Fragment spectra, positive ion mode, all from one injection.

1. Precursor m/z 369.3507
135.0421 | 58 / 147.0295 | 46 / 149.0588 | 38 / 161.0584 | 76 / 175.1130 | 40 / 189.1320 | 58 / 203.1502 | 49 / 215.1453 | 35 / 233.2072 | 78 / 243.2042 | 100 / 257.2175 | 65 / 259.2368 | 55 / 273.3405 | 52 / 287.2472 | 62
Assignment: Composition C27H45+; not identified further. A better scan would help confirm this. Much of the strong signal is not assigned to this ion. It comes off at 30.0 min.

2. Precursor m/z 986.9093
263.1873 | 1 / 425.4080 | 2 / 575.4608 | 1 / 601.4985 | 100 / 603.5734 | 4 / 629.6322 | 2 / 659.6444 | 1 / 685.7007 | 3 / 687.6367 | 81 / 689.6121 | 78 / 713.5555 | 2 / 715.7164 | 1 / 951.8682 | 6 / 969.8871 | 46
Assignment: Ion formula probably C63H120NO6+. It comes off at 30.0 min.

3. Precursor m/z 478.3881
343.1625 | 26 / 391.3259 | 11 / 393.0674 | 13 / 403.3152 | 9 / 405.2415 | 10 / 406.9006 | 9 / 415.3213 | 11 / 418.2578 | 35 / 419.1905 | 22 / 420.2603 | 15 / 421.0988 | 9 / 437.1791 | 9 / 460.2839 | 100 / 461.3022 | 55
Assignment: Ion formula probably C29H52NO4+. A better scan would help confirm this. Much of the strong signal is not assigned to this ion. It comes off at 30.1 min.

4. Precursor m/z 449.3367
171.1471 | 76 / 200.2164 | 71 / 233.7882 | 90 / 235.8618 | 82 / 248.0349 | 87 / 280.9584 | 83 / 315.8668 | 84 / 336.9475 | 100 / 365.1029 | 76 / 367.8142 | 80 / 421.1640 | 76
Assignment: Ion formula probably C26H45N2O4+. A better scan would help confirm this. It comes off at 30.1 min.

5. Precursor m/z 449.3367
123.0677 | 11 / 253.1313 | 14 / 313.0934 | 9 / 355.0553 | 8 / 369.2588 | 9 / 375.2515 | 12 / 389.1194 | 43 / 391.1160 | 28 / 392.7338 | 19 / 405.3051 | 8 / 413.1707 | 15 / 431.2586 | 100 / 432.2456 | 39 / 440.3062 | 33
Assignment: Ion formula probably C26H45N2O4+. A better scan would help confirm this. Much of the strong signal is not assigned to this ion. It comes off at 30.1 min.

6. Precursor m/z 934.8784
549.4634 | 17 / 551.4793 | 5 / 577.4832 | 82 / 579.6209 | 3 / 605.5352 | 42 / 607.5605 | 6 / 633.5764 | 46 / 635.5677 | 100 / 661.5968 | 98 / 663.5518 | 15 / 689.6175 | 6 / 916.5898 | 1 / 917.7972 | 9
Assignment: Ion formula probably C59H116NO6+. Much of the strong signal is not assigned to this ion. It comes off at 30.1 min.

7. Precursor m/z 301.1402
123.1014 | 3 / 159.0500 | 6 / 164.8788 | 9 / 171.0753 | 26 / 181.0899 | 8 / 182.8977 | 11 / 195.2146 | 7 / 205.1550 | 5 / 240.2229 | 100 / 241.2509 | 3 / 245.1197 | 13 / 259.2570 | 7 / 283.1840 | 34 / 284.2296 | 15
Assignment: Ion formula probably C16H22NaO4+. A better scan would help confirm this. Much of the strong signal is not assigned to this ion. It comes off at 30.2 min.

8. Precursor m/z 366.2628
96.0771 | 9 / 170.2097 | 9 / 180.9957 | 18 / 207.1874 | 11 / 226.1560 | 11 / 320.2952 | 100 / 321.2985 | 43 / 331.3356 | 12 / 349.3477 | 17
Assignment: Ion formula probably C21H36NO4+. A better scan would help confirm this. It comes off at 30.2 min.

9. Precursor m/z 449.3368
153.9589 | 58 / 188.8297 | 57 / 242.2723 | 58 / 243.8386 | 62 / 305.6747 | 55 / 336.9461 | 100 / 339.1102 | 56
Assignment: Ion formula probably C26H45N2O4+. A better scan would help confirm this. It comes off at 30.3 min.

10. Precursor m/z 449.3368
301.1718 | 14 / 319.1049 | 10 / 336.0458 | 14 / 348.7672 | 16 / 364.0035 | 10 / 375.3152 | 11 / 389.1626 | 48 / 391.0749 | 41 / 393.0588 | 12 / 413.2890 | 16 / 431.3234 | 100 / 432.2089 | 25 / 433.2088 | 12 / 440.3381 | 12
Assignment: Ion formula probably C26H45N2O4+. Much of the strong signal is not assigned to this ion. It comes off at 30.3 min.

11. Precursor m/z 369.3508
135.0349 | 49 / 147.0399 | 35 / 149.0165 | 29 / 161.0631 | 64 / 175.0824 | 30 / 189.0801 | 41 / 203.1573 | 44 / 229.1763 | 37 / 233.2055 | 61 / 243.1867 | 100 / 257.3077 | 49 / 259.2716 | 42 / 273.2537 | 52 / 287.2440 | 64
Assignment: Ion formula probably C27H45+. A better scan would help confirm this. Much of the strong signal is not assigned to this ion. It comes off at 30.3 min.

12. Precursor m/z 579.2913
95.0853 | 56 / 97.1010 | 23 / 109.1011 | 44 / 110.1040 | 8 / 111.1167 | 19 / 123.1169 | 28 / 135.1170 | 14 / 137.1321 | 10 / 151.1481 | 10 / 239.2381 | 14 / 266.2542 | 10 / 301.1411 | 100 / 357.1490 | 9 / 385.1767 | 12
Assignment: Ion formula probably C32H44NaO8+. A better scan would help confirm this. Estimated probability 0.69. It comes off at 30.3 min.
Peak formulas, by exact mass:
  95.0853 C7H11+
  97.1010 C7H13+
  109.1011 C8H13+
  111.1167 C8H15+
  123.1169 C9H15+
  135.1170 C10H15+
  137.1321 C10H17+
  151.1481 C11H19+
  239.2381 C16H31O+
  301.1411 C16H22NaO4+
  385.1767 C24H26NaO3+

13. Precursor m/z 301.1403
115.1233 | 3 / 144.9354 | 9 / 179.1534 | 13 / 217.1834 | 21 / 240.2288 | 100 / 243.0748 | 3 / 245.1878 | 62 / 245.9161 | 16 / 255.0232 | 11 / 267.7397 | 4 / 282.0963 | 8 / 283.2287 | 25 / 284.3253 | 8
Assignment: Ion formula probably C16H22NaO4+. A better scan would help confirm this. Much of the strong signal is not assigned to this ion. It comes off at 30.4 min.

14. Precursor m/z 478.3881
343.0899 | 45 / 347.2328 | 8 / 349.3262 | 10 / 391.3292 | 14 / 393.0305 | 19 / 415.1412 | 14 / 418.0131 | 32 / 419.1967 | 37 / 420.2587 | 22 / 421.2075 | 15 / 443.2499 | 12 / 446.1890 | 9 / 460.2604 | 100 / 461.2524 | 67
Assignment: Ion formula probably C29H52NO4+. A better scan would help confirm this. Much of the strong signal is not assigned to this ion. It comes off at 30.4 min.

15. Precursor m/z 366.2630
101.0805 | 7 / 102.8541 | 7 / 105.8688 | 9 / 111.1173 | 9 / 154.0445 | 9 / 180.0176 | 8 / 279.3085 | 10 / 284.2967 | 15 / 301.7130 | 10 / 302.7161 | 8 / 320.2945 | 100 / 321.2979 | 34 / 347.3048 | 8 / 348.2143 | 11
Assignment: Ion formula probably C21H36NO4+. A better scan would help confirm this. It comes off at 30.4 min.

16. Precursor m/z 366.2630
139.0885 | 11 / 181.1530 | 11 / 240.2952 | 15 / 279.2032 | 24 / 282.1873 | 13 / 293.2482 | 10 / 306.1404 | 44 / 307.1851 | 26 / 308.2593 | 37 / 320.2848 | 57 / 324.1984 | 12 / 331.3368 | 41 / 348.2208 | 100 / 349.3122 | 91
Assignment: Ion formula probably C21H36NO4+. Much of the strong signal is not assigned to this ion. It comes off at 30.4 min.

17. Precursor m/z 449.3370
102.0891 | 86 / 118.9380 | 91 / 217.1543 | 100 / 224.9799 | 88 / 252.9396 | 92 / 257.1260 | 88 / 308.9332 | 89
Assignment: Ion formula probably C26H45N2O4+. It comes off at 30.5 min.

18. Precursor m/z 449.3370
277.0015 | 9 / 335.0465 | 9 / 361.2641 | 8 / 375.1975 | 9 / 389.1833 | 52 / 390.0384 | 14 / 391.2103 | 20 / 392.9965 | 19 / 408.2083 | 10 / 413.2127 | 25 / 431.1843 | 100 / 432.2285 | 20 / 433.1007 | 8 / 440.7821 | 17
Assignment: Ion formula probably C26H45N2O4+. A better scan would help confirm this. Much of the strong signal is not assigned to this ion. It comes off at 30.5 min.

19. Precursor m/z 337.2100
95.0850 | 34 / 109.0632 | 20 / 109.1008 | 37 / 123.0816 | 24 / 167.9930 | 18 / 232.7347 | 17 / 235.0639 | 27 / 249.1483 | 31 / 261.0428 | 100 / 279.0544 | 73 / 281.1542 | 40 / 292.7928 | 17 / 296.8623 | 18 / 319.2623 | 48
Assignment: Ion formula probably C18H29N2O4+. A better scan would help confirm this. It comes off at 30.5 min.

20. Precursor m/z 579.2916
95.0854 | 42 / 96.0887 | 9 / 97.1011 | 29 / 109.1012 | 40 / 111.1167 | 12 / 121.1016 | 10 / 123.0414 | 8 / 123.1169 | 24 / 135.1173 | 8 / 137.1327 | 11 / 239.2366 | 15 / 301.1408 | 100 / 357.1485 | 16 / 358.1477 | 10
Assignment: Ion formula probably C32H44NaO8+. Estimated probability 0.59. It comes off at 30.5 min.
Peak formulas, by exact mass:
  95.0854 C7H11+
  97.1011 C7H13+
  109.1012 C8H13+
  111.1167 C8H15+
  121.1016 C9H13+
  123.0414 C5H8NaO2+
  123.1169 C9H15+
  135.1173 C10H15+
  137.1327 C10H17+
  239.2366 C16H31O+
  301.1408 C16H22NaO4+

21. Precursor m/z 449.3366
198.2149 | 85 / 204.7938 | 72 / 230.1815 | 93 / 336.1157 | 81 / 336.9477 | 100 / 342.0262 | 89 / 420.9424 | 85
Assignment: Ion formula probably C26H45N2O4+. A better scan would help confirm this. It comes off at 30.6 min.

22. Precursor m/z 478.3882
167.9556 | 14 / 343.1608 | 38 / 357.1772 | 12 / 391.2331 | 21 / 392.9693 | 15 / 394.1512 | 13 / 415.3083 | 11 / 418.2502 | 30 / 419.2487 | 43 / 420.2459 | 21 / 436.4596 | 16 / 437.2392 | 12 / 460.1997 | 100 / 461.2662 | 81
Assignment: Ion formula probably C29H52NO4+. A better scan would help confirm this. Much of the strong signal is not assigned to this ion. It comes off at 30.7 min.

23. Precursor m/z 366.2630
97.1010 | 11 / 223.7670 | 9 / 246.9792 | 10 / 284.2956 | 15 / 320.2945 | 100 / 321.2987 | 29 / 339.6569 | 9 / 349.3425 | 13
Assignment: Ion formula probably C21H36NO4+. A better scan would help confirm this. It comes off at 30.7 min.

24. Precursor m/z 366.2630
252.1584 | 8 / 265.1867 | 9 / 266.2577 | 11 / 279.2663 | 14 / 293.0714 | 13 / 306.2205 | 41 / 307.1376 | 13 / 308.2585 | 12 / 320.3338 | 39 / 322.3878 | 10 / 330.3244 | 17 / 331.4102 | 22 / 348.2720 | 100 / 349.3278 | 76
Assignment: Ion formula probably C21H36NO4+. A better scan would help confirm this. Much of the strong signal is not assigned to this ion. It comes off at 30.7 min.

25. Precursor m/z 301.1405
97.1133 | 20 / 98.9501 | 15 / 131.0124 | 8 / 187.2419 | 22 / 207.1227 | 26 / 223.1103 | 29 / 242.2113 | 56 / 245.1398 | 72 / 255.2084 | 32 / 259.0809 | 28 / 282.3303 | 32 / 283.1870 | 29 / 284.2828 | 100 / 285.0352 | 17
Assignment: Ion formula probably C16H22NaO4+. A better scan would help confirm this. Much of the strong signal is not assigned to this ion. It comes off at 30.8 min.

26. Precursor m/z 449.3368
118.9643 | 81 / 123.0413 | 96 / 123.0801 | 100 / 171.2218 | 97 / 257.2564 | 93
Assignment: Ion formula probably C26H45N2O4+. A better scan would help confirm this. It comes off at 30.8 min.

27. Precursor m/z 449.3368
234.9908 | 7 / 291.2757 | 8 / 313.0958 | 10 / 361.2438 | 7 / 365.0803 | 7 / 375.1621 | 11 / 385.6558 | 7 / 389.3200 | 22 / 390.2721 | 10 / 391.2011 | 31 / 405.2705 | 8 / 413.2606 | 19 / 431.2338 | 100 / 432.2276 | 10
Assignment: Ion formula probably C26H45N2O4+. A better scan would help confirm this. Much of the strong signal is not assigned to this ion. It comes off at 30.8 min.

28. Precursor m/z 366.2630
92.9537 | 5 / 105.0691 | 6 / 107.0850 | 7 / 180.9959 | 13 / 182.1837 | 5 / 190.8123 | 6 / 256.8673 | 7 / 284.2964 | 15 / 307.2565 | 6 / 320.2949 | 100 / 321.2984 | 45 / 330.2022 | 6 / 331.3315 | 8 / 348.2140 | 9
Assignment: Ion formula probably C21H36NO4+. A better scan would help confirm this. It comes off at 30.9 min.

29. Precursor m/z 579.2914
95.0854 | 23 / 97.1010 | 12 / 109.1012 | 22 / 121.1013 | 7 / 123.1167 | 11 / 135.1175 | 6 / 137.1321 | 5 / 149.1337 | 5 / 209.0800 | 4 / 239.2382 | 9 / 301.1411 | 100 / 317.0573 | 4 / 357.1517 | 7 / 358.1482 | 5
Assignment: Ion formula probably C32H44NaO8+. Estimated probability 0.59. It comes off at 30.9 min.
Peak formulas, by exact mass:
  95.0854 C7H11+
  97.1010 C7H13+
  109.1012 C8H13+
  121.1013 C9H13+
  123.1167 C9H15+
  135.1175 C10H15+
  137.1321 C10H17+
  209.0800 C11H13O4+
  239.2382 C16H31O+
  301.1411 C16H22NaO4+
  357.1517 C15H26NaO8+

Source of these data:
MS platform: LTQ Velos ETD
Run type: pooled QC
Method: LC-MS/MS lipidomics positive mode
Study: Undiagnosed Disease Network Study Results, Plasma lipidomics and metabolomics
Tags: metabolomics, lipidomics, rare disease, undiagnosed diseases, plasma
